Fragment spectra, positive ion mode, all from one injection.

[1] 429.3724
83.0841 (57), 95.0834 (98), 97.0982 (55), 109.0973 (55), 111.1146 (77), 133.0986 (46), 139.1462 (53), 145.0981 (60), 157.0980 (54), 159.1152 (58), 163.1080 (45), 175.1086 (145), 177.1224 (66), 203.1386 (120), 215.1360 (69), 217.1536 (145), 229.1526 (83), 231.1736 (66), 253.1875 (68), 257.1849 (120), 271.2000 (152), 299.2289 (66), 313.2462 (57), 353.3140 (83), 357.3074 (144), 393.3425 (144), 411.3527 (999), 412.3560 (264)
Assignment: Small ions: 139.1462 C10H19+, 83.0841 C6H11+. Ranked ion formulas (unconfirmed): C24H49N2O4+ (score 0.10, explains 77%). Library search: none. RT = 927 s

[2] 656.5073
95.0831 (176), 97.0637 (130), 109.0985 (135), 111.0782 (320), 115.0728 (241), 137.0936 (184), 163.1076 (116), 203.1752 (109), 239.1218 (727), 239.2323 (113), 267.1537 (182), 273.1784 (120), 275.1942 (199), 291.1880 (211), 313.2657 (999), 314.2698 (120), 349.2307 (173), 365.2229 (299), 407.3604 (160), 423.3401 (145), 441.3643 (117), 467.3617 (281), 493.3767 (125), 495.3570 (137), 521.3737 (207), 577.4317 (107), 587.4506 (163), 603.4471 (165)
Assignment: Tentative composition C37H70NO8+. A better scan would help confirm this. Much of the strong signal is not assigned to this ion. RT = 924 s

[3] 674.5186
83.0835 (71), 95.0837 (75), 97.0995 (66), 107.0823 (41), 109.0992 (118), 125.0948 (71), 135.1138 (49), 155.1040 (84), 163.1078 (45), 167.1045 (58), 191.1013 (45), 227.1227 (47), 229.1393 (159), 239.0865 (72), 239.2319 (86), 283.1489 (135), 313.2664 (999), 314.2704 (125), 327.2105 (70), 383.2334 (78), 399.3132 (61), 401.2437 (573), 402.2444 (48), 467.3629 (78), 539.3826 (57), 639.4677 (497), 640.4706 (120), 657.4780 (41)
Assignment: Small ions: 97.0995 C7H13+, 83.0835 C6H11+. Formula: undetermined. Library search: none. RT = 921 s

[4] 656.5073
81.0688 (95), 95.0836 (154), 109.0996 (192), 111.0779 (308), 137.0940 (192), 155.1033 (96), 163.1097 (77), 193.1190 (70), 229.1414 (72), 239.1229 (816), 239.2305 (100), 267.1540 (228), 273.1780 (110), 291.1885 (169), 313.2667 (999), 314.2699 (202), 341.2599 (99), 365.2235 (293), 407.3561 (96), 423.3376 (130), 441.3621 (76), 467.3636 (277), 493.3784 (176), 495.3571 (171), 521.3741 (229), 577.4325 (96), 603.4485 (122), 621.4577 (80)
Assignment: Tentative composition C37H70NO8+. A better scan would help confirm this. Much of the strong signal is not assigned to this ion. RT = 928 s

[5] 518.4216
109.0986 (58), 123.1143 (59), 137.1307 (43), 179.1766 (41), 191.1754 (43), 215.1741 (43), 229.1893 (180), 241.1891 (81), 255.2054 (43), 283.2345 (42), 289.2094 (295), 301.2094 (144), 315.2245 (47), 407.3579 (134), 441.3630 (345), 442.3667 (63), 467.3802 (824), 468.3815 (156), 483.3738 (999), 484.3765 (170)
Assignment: Ion formula C32H56NO4+; adduct and structure open. RT = 921 s

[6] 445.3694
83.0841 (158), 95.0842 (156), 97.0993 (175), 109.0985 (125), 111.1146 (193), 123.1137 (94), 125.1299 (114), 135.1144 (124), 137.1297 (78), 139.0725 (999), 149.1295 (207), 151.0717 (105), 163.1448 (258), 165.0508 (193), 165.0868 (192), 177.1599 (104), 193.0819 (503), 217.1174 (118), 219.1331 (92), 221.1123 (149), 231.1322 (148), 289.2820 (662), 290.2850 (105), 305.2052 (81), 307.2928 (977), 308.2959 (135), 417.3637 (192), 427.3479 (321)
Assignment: Small ions: 97.0993 C7H13+, 83.0841 C6H11+. Formula: undetermined. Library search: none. RT = 937 s

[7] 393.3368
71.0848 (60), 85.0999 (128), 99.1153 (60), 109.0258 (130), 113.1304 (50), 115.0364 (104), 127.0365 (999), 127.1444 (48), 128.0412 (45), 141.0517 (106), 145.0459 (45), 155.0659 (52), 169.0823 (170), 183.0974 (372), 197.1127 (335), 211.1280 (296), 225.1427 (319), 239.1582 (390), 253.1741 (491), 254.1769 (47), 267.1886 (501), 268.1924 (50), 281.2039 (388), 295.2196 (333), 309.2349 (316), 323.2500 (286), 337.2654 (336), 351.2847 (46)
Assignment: Small ions: 113.1304 C8H17+, 99.1153 C7H15+, 85.0999 C6H13+, 71.0848 C5H11+. Formula: undetermined. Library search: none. RT = 936 s

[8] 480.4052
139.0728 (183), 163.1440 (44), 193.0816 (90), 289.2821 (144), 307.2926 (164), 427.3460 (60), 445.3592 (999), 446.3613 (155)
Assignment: Ion formula C29H54NO4+; adduct and structure open. Another ion of the same compound would help confirm this. RT = 937 s

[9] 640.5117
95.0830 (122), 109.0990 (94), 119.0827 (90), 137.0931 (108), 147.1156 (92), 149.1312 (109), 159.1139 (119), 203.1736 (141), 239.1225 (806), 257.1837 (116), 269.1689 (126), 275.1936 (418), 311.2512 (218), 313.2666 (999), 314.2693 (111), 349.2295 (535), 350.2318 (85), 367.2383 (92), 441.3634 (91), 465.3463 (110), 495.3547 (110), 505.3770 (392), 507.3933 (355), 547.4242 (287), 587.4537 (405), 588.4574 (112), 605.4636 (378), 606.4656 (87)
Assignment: Ion formula C37H70NO7+; adduct and structure open. A better scan would help confirm this. Much of the strong signal is not assigned to this ion. RT = 929 s

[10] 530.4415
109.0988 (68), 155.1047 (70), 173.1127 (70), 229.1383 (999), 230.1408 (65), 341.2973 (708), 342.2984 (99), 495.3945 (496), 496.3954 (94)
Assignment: Ion formula C30H60NO6+; adduct and structure open. A better scan would help confirm this. Much of the strong signal is not assigned to this ion. RT = 918 s

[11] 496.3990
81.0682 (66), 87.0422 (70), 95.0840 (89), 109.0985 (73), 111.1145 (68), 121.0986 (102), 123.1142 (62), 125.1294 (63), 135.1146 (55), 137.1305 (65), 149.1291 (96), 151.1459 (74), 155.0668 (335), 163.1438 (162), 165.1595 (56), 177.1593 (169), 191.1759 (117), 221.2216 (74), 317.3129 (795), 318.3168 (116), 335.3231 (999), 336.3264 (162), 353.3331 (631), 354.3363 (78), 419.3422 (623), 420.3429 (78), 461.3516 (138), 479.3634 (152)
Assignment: Tentative composition C29H54NO5+. Much of the strong signal is not assigned to this ion. RT = 917 s

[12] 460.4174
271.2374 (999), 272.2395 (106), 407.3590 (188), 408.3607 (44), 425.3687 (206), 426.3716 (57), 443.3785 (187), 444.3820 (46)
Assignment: Likely formula C30H50O2 ([M+NH4]+, ion C30H54NO2+). Much of the strong signal is not assigned to this ion. RT = 931 s

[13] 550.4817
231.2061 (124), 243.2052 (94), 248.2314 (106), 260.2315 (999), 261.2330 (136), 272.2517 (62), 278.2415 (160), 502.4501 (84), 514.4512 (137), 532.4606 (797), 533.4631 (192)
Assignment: Ion formula C34H64NO4+; adduct and structure open. A better scan would help confirm this. Much of the strong signal is not assigned to this ion. RT = 935 s

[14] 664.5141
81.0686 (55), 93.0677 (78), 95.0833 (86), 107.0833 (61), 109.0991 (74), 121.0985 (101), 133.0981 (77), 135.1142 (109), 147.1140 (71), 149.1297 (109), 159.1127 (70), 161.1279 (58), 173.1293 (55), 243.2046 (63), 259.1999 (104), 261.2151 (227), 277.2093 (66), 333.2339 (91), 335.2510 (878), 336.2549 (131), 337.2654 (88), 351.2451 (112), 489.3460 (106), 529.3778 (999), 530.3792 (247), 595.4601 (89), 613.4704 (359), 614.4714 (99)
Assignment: Tentative composition C37H71NNaO7+. Another ion of the same compound would help confirm this. RT = 924 s.
Peaks: 259.1999 C16H28NaO+; 335.2510 C19H36NaO3+

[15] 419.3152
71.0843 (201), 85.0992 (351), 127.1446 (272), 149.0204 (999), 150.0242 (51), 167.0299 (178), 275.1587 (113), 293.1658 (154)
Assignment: Ion formula C26H43O4+; adduct and structure open. A better scan would help confirm this. Much of the strong signal is not assigned to this ion. RT = 920 s

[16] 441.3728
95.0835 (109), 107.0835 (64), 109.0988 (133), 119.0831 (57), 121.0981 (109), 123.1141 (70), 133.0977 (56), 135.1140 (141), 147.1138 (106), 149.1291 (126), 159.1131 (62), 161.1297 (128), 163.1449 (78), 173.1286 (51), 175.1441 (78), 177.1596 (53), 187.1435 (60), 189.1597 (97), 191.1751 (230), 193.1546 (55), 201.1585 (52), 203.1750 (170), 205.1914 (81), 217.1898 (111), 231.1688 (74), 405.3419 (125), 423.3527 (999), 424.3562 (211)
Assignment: Ranked ion formulas (unconfirmed): C25H49N2O4+ (score 0.09, explains 85%). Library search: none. RT = 926 s

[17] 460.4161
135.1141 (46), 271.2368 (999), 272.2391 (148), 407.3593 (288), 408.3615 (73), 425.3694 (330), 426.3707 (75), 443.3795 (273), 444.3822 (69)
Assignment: Likely formula C30H50O2 ([M+NH4]+, ion C30H54NO2+). Much of the strong signal is not assigned to this ion. RT = 929 s

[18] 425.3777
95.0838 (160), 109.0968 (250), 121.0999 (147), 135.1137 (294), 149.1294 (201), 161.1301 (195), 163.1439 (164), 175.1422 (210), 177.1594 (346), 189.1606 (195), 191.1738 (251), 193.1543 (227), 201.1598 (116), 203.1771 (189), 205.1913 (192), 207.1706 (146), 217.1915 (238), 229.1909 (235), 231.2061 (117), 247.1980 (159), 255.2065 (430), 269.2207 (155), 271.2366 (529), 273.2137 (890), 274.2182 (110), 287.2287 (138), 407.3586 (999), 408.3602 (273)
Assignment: Ion formula C30H49O+; adduct and structure open. Much of the strong signal is not assigned to this ion. RT = 932 s

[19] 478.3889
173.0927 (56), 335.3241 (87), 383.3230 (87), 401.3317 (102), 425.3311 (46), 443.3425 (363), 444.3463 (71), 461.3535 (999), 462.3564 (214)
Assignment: Likely formula C29H48O4 ([M+NH4]+, ion C29H52NO4+). RT = 920 s

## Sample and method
Organism or sample type: Euphorbia cyparissias
MS platform: Maxis II q-TOF
Preparation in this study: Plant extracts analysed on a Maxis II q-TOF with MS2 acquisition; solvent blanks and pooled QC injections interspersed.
Study: Various plant parts
Tags: Euphorbia, LC-MS
MassIVE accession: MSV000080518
